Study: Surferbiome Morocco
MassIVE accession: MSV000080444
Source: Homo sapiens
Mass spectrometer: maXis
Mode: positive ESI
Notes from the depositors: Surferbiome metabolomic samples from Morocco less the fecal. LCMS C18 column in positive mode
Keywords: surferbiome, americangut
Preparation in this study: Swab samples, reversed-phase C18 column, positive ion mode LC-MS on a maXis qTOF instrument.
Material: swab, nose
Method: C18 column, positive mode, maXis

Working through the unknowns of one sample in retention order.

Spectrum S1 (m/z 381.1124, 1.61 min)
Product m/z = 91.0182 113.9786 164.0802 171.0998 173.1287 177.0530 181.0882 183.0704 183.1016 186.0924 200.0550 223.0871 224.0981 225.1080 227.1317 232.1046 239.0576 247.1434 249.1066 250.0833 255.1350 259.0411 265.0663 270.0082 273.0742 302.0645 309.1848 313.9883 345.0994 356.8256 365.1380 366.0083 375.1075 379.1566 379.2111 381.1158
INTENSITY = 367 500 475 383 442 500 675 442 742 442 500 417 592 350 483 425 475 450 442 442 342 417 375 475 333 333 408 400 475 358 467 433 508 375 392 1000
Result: Candidate ion formulas, none certain: C17H21N2O6S+ (81% of fragment height). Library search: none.

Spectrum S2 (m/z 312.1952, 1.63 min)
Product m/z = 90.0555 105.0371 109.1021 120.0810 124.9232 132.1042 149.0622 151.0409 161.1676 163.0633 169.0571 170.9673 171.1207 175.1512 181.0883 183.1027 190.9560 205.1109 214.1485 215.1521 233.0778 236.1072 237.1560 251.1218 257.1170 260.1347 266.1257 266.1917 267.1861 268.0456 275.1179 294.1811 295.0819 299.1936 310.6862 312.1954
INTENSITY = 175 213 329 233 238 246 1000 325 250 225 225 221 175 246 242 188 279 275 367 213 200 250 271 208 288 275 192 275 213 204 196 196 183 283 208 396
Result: Losses from the precursor: CH2O2 to 266.1917. Fragments with one fitting formula: 161.1676 C8H21N2O+, 90.0555 C3H8NO2+. Candidate ion formulas, none certain: C15H26N3O4+ (62% of fragment height). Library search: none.

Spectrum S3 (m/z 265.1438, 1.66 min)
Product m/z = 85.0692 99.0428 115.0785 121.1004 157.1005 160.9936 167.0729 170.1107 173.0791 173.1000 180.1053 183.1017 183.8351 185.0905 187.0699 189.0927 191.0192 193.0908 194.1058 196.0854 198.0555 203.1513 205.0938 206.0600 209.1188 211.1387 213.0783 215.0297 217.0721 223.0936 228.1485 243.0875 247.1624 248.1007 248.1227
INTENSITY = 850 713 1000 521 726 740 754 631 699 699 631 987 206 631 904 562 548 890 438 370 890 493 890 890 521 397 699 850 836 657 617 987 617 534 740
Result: Ion formula probably C15H21O4+. A better scan would help confirm this. Some main peaks are unassigned, so the spectrum may be mixed.
